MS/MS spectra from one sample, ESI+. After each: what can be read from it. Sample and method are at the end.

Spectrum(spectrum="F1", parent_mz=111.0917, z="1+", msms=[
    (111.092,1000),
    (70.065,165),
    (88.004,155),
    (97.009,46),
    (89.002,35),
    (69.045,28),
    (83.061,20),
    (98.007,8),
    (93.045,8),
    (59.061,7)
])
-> Composition C6H11N2+; not identified further. tR 701 s.

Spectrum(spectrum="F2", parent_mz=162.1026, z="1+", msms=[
    (162.102,1000,"C9H12N3+ (precursor)"),
    (122.071,40,"C6H8N3+ (loss of C3H4)"),
    (59.019,26)
])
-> C9H12N3+; most likely C9H11N3 as [M+H]+. No structure assigned. A better scan would help confirm this. tR 701 s.

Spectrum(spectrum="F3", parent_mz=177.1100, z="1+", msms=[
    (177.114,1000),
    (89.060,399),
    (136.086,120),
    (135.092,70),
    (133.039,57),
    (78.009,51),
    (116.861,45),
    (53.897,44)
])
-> Possibly a dimer of the ion at 89.060. tR 702 s.

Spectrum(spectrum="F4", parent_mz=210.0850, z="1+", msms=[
    (151.048,1000,"C5H8N2NaO2+ (loss of C2H5NO)"),
    (108.042,341,"C4H7NNaO+"),
    (210.085,135,"C7H13N3NaO3+ (precursor)"),
    (125.069,121,"C4H10N2NaO+ (loss of C3H3NO2)"),
    (152.007,104,"C3H3N3NaO3+ (loss of C4H10)"),
    (168.077,93,"C7H10N3O2+ (loss of H3NaO)"),
    (150.066,62,"C7H8N3O+ (loss of H5NaO2)"),
    (181.779,62),
    (82.027,52,"C2H5NNaO+"),
    (71.889,50),
    (52.997,46)
])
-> Best ion formula, uncertain: C7H13N3NaO3+. tR 702 s.
Structure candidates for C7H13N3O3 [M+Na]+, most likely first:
- CC(=O)NC(=O)NC(C)NC(C)=O (in silico), p=0.17
- not listed, p=0.83

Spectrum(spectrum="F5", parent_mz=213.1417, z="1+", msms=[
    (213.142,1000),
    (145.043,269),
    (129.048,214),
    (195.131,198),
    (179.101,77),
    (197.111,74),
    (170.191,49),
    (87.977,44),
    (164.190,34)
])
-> Precursor loses H2O to 195.131. tR 702 s.

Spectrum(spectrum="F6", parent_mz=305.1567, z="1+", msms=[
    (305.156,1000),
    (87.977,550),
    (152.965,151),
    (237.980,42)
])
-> Tentatively Hexaethylene glycol, OCCOCCOCCOCCOCCOCCO (C12H26O7, [M+Na]+). Likely class: Organooxygen compounds. Another ion of the same compound would help confirm this. tR 702 s.

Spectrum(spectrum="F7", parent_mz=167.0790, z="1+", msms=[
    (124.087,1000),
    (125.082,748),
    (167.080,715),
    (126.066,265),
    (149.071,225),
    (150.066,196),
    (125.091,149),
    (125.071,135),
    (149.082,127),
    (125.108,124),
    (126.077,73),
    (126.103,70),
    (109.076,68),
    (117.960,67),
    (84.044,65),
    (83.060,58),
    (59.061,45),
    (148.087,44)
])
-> Small ions: 126.066 C5H8N3O+, 125.082 C5H9N4+, 125.071 C6H9N2O+, 84.044 C4H6NO+, 83.060 C4H7N2+. tR 703 s.

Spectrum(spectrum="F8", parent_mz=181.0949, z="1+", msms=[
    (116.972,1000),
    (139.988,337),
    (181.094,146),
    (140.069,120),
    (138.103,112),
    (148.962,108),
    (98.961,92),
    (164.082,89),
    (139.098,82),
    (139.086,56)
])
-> Best ion formula, uncertain: C7H14N2NaO2+. Some main peaks are unassigned, so the spectrum may be mixed. tR 704 s.

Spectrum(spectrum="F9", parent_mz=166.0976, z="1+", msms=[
    (124.087,1000,"C6H10N3+ (loss of C2H2O)"),
    (166.097,598,"C8H12N3O+ (precursor)"),
    (125.082,415),
    (148.087,341,"C8H10N3+ (loss of H2O)"),
    (83.061,292,"C4H7N2+ (loss of C4H5NO)"),
    (149.071,190,"C8H9N2O+ (loss of NH3)"),
    (125.071,113,"C6H9N2O+ (loss of C2H3N)"),
    (149.082,102),
    (107.060,89,"C6H7N2+ (loss of C2H5NO)"),
    (115.964,71),
    (123.092,71,"C7H11N2+ (loss of HNCO)")
])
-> C8H12N3O+; most likely C8H11N3O as [M+H]+. No structure assigned. tR 704 s.
Structure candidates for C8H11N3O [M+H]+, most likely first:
- N-(2,5-dimethylpyrimidin-4-yl)acetamide, CC(=O)Nc1nc(C)ncc1C (in silico), p=0.09
- CC(=O)Nc1cnc(C)nc1C (in silico), p=0.04
- CC(=O)Nc1nc(C)cnc1C (in silico), p=0.04
- not listed, p=0.83

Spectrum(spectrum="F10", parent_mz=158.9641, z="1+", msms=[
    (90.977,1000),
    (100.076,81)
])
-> Likely inorganic or metal-containing ion. tR 704 s.

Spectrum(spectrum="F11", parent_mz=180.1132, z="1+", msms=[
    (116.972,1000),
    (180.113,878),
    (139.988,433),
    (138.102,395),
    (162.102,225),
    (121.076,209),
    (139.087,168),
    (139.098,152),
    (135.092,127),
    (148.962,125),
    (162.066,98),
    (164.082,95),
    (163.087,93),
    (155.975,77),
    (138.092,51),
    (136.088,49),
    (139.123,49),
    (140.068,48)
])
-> Best ion formula, uncertain: C9H14N3O+. tR 704 s.

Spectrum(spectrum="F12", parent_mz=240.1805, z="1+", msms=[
    (89.060,1000,"C4H9O2+"),
    (133.086,351),
    (198.222,181),
    (69.070,160,"C5H9+"),
    (60.045,157),
    (83.086,131,"C6H11+"),
    (97.101,117,"C7H13+"),
    (111.117,113,"C8H15+"),
    (195.123,101,"C8H19O5+ (loss of C2H7N)"),
    (90.063,100),
    (134.089,41)
])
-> Tentatively 3,6,9,12-Tetraoxatetradecan-1-ol, CCOCCOCCOCCOCCO (C10H22O5, [M+NH4]+). tR 705 s.
Structure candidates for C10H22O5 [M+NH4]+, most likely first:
- 3,6,9,12-Tetraoxatetradecan-1-ol, CCOCCOCCOCCOCCO, p=0.54
- not listed, p=0.46

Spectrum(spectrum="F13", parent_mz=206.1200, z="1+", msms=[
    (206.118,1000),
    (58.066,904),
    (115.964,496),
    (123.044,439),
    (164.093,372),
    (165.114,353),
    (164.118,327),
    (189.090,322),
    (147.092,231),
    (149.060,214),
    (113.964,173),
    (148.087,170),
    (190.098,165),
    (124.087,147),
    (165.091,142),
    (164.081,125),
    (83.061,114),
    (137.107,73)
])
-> Small ions: 58.066 C3H8N+. tR 705 s.

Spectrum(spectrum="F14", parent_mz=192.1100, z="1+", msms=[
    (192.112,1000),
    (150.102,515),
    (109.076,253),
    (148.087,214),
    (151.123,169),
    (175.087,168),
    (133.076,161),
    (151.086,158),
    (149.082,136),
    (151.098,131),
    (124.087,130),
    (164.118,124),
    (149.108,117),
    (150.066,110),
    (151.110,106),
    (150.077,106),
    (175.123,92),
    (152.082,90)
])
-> Small ions: 150.102 C8H12N3+, 150.077 C6H8N5+, 149.082 C7H9N4+, 148.087 C8H10N3+, 109.076 C6H9N2+. Candidate ion formulas, none certain: C8H15N3NaO+ (score 0.12, explains 50%). tR 706 s.

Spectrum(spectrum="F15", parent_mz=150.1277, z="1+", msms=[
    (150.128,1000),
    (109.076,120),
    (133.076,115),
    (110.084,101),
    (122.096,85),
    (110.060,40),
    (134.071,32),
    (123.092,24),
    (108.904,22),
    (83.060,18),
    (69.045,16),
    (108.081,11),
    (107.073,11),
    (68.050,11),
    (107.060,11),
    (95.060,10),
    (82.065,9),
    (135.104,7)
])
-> Composition C10H16N+; not identified further. tR 706 s.

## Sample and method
Source: Mus musculus
Mass spectrometer: Q Exactive
Preparation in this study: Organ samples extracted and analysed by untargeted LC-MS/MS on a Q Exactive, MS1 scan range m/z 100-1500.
Sample: sex: female; material: liver
Study: ABX 3D Mouse Plates 22-28
